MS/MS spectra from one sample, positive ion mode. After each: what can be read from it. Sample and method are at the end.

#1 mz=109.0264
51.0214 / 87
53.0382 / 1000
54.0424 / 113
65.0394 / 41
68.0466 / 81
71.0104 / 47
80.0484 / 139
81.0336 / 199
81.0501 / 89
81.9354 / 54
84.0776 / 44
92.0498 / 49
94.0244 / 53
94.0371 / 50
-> Fragments: 81.0336 C5H5O+, 65.0394 C5H5+, 53.0382 C4H5+, 51.0214 C4H3+. Likely formula C6H4O2 ([M+H]+, ion C6H5O2+). It comes off at 0.7 min.

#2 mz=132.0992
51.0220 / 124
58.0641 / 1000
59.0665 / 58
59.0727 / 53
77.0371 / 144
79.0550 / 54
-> Low-mass fragments fit 58.0641 C3H8N+. It comes off at 0.6 min.

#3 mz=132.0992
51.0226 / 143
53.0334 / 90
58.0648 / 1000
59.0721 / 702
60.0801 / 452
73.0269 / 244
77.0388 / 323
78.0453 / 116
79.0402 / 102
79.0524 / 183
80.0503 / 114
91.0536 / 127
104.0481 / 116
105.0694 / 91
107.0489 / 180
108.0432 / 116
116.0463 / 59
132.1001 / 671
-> Peaks explained: 79.0524 C6H7+, 73.0269 C3H5O2+, 60.0801 C3H10N+, 58.0648 C3H8N+. Likely formula C6H13NO2 ([M+H]+, ion C6H14NO2+). It comes off at 0.7 min.
Ranked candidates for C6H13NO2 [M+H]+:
  0.10 Alanine betaine, CC(C(=O)[O-])[N+](C)(C)C
  0.90 not listed

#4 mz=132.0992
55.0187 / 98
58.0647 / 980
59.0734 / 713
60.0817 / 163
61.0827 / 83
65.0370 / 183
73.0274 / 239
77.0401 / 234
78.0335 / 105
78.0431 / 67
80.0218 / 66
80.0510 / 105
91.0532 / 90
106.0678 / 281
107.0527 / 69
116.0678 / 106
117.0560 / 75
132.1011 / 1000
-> Low-mass fragments fit 73.0274 C3H5O2+, 58.0647 C3H8N+. It comes off at 0.6 min.

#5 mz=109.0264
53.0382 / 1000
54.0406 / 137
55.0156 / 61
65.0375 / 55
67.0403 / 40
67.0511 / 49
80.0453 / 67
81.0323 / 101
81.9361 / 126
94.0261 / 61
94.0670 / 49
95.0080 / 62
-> Likely formula C6H4O2 ([M+H]+, ion C6H5O2+). It comes off at 0.6 min.

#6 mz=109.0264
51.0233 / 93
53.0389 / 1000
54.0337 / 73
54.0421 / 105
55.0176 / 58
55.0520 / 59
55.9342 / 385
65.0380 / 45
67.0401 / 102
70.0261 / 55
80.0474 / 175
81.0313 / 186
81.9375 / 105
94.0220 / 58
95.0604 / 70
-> Losses from the precursor: CO to 81.0313. Low-mass fragments fit 55.0176 C3H3O+, 53.0389 C4H5+. It comes off at 0.6 min.

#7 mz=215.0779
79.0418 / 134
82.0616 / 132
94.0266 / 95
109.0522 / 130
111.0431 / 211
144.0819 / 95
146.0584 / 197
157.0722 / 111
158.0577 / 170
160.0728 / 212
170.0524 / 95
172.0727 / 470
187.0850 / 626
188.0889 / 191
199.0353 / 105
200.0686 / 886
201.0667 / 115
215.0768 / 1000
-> Losses from the precursor: HNCO to 172.0727. It comes off at 0.5 min.

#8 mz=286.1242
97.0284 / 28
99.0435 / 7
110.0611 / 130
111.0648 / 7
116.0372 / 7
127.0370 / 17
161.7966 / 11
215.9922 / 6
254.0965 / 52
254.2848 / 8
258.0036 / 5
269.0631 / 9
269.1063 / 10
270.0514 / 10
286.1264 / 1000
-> Likely formula C13H19NO6 ([M+H]+, ion C13H20NO6+). This scan alone may not settle the call. It comes off at 0.5 min.
Ranked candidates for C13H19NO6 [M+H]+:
  0.04 COC1C(CO)OC(Oc2ccc(N)cc2)C(O)C1O
  0.04 2-(4-aminophenoxy)-6-(methoxymethyl)oxane-3,4,5-triol, COCC1OC(Oc2ccc(N)cc2)C(O)C(O)C1O
  0.03 COC1C(O)C(CO)OC(Oc2ccc(N)cc2)C1O
  0.89 not listed

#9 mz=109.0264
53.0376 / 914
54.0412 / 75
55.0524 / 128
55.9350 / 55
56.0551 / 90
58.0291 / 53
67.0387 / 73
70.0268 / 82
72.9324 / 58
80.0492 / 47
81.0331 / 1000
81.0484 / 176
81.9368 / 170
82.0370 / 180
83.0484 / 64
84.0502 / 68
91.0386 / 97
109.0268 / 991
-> Low-mass fragments fit 58.0291 C2H4NO+. It comes off at 0.8 min.

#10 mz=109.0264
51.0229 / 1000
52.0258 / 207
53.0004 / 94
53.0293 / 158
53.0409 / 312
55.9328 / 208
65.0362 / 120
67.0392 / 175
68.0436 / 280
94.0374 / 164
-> Losses from the precursor: CO2 to 65.0362. Low-mass fragments fit 51.0229 C4H3+. It comes off at 0.7 min.

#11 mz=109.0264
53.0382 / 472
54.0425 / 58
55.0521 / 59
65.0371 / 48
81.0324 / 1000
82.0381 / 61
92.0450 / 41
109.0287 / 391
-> Fragment formulas: 81.0324 C5H5O+, 53.0382 C4H5+. Likely formula C6H4O2 ([M+H]+, ion C6H5O2+). It comes off at 0.7 min.

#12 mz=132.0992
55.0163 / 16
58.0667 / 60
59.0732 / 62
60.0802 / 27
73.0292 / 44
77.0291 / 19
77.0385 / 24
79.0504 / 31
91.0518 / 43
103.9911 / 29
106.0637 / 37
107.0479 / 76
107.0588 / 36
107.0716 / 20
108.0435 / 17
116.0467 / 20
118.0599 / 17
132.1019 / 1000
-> Low-mass fragments fit 60.0802 C3H10N+. It comes off at 0.6 min.

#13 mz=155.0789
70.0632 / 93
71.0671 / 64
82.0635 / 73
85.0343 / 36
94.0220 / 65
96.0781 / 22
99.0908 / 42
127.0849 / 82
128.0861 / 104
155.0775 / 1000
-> Losses from the precursor: CO to 127.0849. Low-mass fragments fit 99.0908 C5H11N2+. It comes off at 0.5 min.

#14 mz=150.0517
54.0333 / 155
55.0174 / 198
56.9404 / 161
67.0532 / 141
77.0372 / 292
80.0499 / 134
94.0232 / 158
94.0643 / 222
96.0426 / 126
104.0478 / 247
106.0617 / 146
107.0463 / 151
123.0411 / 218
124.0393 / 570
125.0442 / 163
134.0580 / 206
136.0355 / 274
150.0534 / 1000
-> Main product ions: 136.0355 C5H7NNaO2+, 123.0411 C5H8NaO2+, 107.0463 C5H8NaO+, 104.0478 C5H7NNa+, 55.0174 C3H3O+, 54.0333 C3H4N+. Tentative composition C6H9NNaO2+. It comes off at 0.7 min.

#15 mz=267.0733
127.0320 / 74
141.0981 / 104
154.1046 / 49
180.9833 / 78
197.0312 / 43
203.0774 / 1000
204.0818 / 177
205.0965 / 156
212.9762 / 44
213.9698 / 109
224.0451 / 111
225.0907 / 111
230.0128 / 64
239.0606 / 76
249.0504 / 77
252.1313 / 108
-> Tentative composition C10H16N2NaO3S+. This scan alone may not settle the call. It comes off at 0.6 min.
Ranked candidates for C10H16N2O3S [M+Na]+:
  0.22 Cyclo(L-Pro-OMet), C[S+]([O-])CCC1NC(=O)C2CCCN2C1=O
  0.78 not listed

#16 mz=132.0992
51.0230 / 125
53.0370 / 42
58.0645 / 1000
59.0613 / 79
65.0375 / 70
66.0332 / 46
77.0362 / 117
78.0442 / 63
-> Low-mass fragments fit 58.0645 C3H8N+. It comes off at 0.7 min.

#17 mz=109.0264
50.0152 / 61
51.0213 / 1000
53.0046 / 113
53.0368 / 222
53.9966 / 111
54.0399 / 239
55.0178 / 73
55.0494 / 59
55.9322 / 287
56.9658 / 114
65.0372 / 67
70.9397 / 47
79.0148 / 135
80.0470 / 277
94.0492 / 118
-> Losses from the precursor: CH2O to 79.0148. Low-mass fragments fit 55.0178 C3H3O+. It comes off at 0.7 min.

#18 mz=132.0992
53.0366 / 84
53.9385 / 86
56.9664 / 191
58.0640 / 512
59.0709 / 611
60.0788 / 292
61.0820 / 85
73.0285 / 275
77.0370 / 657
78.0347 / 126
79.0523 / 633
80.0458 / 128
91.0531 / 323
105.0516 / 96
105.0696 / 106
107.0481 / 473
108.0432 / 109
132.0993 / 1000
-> Low-mass fragments fit 58.0640 C3H8N+. It comes off at 0.6 min.

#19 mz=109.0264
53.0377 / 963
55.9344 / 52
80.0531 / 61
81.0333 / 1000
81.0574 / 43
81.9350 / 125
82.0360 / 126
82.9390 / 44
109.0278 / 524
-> Peaks explained: 81.0333 C5H5O+, 53.0377 C4H5+. Likely formula C6H4O2 ([M+H]+, ion C6H5O2+). It comes off at 0.7 min.

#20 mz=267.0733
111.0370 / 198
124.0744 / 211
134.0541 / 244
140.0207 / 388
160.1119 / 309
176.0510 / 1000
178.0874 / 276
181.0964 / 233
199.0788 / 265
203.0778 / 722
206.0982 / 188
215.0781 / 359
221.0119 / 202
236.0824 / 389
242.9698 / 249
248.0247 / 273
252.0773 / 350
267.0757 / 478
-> Tentative composition C10H16N2NaO3S+. This scan alone may not settle the call. It comes off at 0.6 min.
Ranked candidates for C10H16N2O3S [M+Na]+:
  0.22 Cyclo(L-Pro-OMet), C[S+]([O-])CCC1NC(=O)C2CCCN2C1=O
  0.78 not listed

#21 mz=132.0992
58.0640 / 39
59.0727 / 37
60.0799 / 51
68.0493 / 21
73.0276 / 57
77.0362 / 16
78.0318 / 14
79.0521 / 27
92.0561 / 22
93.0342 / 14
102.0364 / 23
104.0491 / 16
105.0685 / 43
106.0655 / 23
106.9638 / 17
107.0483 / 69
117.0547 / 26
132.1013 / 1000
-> Low-mass fragments fit 73.0276 C3H5O2+, 60.0799 C3H10N+, 58.0640 C3H8N+. It comes off at 0.7 min.

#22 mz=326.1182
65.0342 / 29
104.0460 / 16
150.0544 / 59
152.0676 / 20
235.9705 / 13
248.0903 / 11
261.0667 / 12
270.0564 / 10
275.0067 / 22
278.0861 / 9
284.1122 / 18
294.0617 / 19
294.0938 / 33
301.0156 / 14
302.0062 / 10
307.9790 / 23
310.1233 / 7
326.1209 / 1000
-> Losses from the precursor: CH4O to 294.0938, C4H8 to 270.0564. It comes off at 0.6 min.

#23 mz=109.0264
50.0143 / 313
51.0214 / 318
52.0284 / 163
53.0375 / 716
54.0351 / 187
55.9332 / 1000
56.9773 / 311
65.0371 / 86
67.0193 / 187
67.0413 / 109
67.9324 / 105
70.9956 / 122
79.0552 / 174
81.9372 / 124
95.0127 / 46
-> No annotation. It comes off at 0.6 min.

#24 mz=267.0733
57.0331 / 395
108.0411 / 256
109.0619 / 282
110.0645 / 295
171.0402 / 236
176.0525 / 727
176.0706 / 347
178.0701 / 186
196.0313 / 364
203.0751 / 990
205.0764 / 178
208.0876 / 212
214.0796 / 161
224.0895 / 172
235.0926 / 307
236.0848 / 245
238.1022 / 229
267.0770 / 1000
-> Tentative composition C10H16N2NaO3S+. This scan alone may not settle the call. It comes off at 0.5 min.
Ranked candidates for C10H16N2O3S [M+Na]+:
  0.22 Cyclo(L-Pro-OMet), C[S+]([O-])CCC1NC(=O)C2CCCN2C1=O
  0.78 not listed

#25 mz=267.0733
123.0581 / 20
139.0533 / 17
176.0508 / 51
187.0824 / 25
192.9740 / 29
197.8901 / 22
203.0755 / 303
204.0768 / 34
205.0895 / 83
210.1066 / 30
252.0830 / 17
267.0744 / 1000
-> Tentative composition C10H16N2NaO3S+. This scan alone may not settle the call. It comes off at 0.5 min.

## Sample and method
Source: Antarctic bacteria
Instrument: Agilent QTOF
Preparation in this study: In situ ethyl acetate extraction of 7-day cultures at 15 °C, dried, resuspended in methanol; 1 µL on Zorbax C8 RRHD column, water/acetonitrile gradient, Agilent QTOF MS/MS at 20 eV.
Treatment: sodium nitroprusside (SNP)
Study: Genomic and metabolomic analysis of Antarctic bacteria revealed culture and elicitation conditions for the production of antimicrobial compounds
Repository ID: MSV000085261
